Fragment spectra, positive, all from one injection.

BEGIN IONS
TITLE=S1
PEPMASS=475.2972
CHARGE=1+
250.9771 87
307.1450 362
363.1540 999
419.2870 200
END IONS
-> Composition C28H44O4P+; not identified further. This scan alone may not settle the call. Much of the strong signal is not assigned to this ion. Retention time: 1291 s.

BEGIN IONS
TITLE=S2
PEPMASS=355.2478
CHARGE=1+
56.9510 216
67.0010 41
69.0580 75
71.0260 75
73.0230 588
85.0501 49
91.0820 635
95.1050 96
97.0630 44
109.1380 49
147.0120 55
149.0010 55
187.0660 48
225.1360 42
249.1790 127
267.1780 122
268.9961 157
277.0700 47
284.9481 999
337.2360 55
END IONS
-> Tentative composition C20H35O5+. Much of the strong signal is not assigned to this ion. Retention time: 1291 s.

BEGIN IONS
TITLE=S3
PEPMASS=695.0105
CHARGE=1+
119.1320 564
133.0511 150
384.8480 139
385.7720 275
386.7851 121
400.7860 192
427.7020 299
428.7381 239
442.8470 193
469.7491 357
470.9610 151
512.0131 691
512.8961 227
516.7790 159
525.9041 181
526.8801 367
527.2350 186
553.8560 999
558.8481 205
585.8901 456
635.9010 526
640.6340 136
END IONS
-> Reads as inorganic or metal-containing ion. Confidence 0.65. Retention time: 1291 s.

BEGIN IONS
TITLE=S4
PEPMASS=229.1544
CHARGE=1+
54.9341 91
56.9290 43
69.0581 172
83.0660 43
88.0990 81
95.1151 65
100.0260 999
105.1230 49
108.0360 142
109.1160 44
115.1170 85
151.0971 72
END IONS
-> Tentative composition C11H21N2O3+. Confidence 0.66. Retention time: 1291 s.

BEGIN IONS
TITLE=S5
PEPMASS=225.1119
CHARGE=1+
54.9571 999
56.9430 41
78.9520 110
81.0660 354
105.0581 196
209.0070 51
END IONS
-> Composition C12H17O4+; not identified further. This scan alone may not settle the call. Retention time: 1292 s.

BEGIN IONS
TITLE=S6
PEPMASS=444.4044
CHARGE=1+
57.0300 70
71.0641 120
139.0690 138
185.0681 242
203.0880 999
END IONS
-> Composition C26H54NO4+; not identified further. This scan alone may not settle the call. Much of the strong signal is not assigned to this ion. Retention time: 1292 s.

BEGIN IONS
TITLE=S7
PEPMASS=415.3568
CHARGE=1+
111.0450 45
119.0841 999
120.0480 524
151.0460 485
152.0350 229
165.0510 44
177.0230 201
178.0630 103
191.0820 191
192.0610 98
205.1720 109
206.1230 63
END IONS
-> Composition C28H47O2+; not identified further. This scan alone may not settle the call. Much of the strong signal is not assigned to this ion. Retention time: 1292 s.

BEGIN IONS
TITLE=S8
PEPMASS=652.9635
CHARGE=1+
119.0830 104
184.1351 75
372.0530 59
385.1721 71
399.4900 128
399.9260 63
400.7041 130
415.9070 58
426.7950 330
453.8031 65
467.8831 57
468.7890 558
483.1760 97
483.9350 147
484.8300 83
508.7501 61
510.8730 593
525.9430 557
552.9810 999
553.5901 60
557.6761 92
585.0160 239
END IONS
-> Reads as inorganic or metal-containing ion. Confidence 0.65. Retention time: 1292 s.

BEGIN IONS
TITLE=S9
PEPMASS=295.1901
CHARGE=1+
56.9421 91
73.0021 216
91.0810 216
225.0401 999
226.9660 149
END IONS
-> Tentative composition C17H27O4+. Another ion of the same compound would help confirm this. Much of the strong signal is not assigned to this ion. Retention time: 1292 s.

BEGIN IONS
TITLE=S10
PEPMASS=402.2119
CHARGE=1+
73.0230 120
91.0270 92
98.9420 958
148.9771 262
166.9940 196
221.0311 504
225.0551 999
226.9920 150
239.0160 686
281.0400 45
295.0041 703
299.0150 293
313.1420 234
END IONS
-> Reads as siloxane background ion. This scan alone may not settle the call. Confidence 0.93. Retention time: 1293 s.

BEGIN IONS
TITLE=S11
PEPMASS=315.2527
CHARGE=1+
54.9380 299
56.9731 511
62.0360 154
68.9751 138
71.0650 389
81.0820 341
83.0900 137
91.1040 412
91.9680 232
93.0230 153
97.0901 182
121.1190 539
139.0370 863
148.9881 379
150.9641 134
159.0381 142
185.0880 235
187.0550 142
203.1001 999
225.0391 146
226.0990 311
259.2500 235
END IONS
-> Composition C18H35O4+; not identified further. This scan alone may not settle the call. Much of the strong signal is not assigned to this ion. Retention time: 1293 s.

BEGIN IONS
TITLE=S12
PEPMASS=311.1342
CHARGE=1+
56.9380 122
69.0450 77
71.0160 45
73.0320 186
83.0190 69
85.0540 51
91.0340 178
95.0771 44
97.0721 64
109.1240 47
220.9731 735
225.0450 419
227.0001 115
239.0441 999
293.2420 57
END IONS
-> Reads as siloxane background ion. This scan alone may not settle the call. Confidence 0.93. Retention time: 1293 s.

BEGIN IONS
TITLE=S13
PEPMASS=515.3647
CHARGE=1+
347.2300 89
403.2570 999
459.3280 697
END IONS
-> Composition C32H52O3P+; not identified further. This scan alone may not settle the call. Much of the strong signal is not assigned to this ion. Retention time: 1293 s.

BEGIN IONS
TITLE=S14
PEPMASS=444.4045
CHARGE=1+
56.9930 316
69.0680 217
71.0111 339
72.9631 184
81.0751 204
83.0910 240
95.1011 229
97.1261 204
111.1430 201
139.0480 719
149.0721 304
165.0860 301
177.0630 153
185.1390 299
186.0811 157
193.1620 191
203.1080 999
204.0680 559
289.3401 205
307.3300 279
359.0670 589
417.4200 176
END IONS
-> Tentative composition C26H54NO4+. Much of the strong signal is not assigned to this ion. Retention time: 1293 s.

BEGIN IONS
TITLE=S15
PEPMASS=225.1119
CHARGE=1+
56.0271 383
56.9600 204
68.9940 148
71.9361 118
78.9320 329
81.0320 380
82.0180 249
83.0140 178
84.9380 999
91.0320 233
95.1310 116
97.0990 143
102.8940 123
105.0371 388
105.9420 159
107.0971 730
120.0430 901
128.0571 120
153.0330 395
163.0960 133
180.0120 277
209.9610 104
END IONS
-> Composition C12H17O4+; not identified further. This scan alone may not settle the call. Much of the strong signal is not assigned to this ion. Retention time: 1293 s.

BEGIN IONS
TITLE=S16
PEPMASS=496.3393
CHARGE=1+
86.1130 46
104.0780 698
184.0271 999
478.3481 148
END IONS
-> Tentative composition C24H51NO7P+. Confidence 0.78. Retention time: 1294 s.
Fragment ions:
  184.0271 C8H9O3P+•

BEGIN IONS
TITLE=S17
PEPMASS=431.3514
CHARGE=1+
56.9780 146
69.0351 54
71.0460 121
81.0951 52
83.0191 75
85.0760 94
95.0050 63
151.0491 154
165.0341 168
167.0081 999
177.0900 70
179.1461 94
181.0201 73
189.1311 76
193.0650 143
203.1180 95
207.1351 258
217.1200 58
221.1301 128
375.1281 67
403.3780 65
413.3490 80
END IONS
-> Tentative composition C28H47O3+. This scan alone may not settle the call. Much of the strong signal is not assigned to this ion. Retention time: 1294 s.

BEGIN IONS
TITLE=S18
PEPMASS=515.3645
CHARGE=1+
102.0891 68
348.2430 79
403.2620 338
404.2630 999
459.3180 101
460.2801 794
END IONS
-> Composition C32H52O3P+; not identified further. This scan alone may not settle the call. Much of the strong signal is not assigned to this ion. Retention time: 1294 s.

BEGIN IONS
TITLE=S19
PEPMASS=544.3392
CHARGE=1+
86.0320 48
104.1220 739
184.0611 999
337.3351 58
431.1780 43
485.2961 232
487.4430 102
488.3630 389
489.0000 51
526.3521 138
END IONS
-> Tentative composition C26H52NNaO7P+. Another ion of the same compound would help confirm this. Retention time: 1295 s.

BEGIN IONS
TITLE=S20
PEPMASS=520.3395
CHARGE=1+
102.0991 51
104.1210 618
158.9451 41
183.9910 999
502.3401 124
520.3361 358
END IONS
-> Composition C26H51NO7P+; not identified further. Class: Glycerophospholipids. This scan alone may not settle the call. Confidence 0.96. Retention time: 1295 s.
Fragment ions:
  520.3361 C26H51NO7P+ (precursor)
  183.9910 C7H5O4P+•

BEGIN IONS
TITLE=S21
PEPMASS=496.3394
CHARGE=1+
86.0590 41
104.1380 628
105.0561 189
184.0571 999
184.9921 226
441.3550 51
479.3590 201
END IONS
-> Tentative composition C24H51NO7P+. Retention time: 1295 s.

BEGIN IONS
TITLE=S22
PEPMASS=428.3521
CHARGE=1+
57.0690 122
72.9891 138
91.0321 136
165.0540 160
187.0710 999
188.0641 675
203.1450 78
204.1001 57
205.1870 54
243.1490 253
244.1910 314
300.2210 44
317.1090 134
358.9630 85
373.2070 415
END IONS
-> Tentative composition C28H46NO2+. Much of the strong signal is not assigned to this ion. Retention time: 1295 s.

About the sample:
Species: Homo sapiens
Instrument: Orbitrap Eclipse
Preparation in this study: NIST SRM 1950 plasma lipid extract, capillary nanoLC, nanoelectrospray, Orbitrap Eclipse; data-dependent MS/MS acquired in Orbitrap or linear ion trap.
Method: MS/MS in quadrupole linear ion trap
Material: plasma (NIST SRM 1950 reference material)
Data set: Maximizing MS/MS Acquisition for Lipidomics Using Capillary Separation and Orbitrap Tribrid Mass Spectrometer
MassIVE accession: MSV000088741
